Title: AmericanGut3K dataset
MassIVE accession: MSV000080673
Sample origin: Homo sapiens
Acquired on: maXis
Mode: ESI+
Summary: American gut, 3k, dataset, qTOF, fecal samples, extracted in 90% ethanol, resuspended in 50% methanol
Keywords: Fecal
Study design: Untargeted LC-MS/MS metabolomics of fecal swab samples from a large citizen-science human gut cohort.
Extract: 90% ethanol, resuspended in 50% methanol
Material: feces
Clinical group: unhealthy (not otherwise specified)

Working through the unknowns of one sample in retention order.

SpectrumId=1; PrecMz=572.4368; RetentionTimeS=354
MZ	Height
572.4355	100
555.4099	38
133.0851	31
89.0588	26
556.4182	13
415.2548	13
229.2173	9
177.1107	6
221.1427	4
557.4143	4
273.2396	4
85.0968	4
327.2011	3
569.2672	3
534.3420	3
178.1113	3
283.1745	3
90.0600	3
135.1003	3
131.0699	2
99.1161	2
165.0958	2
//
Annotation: [M+NH4]+ of C28H58O10; a weak lead is CCCCCCCCCCOCCOCCOCCOCCOCCOCCOCCOCCOCCO or something close to it. (p = 0.50).
Annotated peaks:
572.4355: precursor
555.4099: C28H59O10+ (loss of NH3)
415.2548: C18H39O10+
327.2011: C14H31O8+
283.1745: C12H27O7+
135.1003: C6H15O3+
133.0851: C6H13O3+
131.0699: C6H11O3+
99.1161: C7H15+
89.0588: C4H9O2+
Possible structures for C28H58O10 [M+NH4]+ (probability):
CCCCCCCCCCOCCOCCOCCOCCOCCOCCOCCOCCOCCO (0.50)
none of these (0.50)

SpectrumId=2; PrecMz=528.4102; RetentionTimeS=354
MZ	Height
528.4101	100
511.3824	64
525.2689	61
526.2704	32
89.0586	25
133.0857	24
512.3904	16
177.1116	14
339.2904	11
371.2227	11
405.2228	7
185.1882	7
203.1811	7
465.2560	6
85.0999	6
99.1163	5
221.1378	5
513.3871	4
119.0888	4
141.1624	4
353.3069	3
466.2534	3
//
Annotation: Likely formula C26H54O9 ([M+NH4]+, ion C26H58NO9+).

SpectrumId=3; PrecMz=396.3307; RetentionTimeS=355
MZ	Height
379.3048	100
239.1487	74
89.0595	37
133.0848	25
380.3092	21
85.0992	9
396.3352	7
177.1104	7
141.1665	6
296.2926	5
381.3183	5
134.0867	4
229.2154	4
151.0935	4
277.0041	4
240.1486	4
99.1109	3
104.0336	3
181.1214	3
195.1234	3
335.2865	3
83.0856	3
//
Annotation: [M+NH4]+ of C20H42O6; a weak lead is 2-[2-[2-[2-(2-decoxyethoxy)ethoxy]ethoxy]ethoxy]ethanol, CCCCCCCCCCOCCOCCOCCOCCOCCO or something close to it. (p = 0.50).
Annotated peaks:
396.3352: precursor
379.3048: C20H43O6+ (loss of NH3)
296.2926: C19H38NO+
239.1487: C10H23O6+
133.0848: C6H13O3+
89.0595: C4H9O2+
Possible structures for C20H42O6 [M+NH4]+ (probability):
2-[2-[2-[2-(2-decoxyethoxy)ethoxy]ethoxy]ethoxy]ethanol, CCCCCCCCCCOCCOCCOCCOCCOCCO (0.35)
CC(C)CCCCCCCOCCOCCOCCOCCOCCO (0.11)
CCCCCCC(C)CCOCCOCCOCCOCCOCCO (0.05)
CCCCC(C)CCCCOCCOCCOCCOCCOCCO (0.05)
CCCCCCCC(C)COCCOCCOCCOCCOCCO (0.05)
none of these (0.39)

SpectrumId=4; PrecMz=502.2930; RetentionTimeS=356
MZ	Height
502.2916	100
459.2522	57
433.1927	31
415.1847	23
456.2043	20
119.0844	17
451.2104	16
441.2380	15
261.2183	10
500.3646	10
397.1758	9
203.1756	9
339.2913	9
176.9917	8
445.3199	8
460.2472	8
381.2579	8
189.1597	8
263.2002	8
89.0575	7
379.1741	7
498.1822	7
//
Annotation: Ion formula probably C23H46NNaO7P+. A better scan would help confirm this.

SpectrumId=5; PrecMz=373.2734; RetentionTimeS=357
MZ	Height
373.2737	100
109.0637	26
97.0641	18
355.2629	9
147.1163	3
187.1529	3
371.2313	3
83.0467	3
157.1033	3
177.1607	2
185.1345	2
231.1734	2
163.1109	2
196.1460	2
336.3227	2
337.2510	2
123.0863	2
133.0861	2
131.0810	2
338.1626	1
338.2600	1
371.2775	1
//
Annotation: Likely formula C24H36O3 ([M+H]+, ion C24H37O3+). (p = 0.81).
Annotated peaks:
373.2737: precursor
355.2629: C24H35O2+ (loss of H2O)
337.2510: C24H33O+ (loss of 2 H2O)
231.1734: C16H23O+
163.1109: C11H15O+
147.1163: C11H15+
109.0637: C7H9O+
97.0641: C6H9O+
Possible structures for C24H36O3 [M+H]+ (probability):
CC(=O)OCC(C)C1CCC2C3CCC4=CC(=O)CCC4(C)C3CCC12C (0.09)
CC(C)OCC(=O)C1CCC2C3CCC4=CC(=O)CCC4(C)C3CCC12C (0.05)
CC12CCC(=O)C=C1CCC1(C)C2(C)CCC2(C)C(C(=O)CO)CCC21C (0.05)
CC(C)(C)C(=O)OC1CCC2C3CCC4=CC(=O)CCC4(C)C3CCC12C (0.04)
CCC(C)C(=O)OC1CCC2C3CCC4=CC(=O)CCC4(C)C3CCC12C (0.04)
none of these (0.73)

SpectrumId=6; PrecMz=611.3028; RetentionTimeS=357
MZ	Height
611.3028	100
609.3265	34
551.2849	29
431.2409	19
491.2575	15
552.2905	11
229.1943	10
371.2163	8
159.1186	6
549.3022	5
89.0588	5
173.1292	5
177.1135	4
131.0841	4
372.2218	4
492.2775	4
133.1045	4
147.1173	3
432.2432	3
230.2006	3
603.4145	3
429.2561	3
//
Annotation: Ion formula probably C29H48NaO12+. A better scan would help confirm this. (p = 0.88).
Annotated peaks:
611.3028: precursor
549.3022: C28H46NaO9+ (loss of CH2O3)
491.2575: C25H40NaO8+
431.2409: C23H36NaO6+
371.2163: C21H32NaO4+
229.1943: C17H25+
147.1173: C11H15+
89.0588: C4H9O2+

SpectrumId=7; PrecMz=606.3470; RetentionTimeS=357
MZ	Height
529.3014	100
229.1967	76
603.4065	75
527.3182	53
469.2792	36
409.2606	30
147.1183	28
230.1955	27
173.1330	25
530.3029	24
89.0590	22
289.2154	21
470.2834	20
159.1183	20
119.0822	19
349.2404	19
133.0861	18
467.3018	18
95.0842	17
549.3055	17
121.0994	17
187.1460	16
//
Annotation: Ion formula probably C29H52NO12+. A better scan would help confirm this.

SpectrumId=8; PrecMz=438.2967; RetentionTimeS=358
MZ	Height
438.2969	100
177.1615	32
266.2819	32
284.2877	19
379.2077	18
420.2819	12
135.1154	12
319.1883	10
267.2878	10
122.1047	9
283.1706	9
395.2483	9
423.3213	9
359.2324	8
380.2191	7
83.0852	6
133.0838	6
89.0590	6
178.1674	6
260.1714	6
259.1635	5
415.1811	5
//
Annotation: Ion formula C21H45NO6P+; adduct and structure open. A better scan would help confirm this.
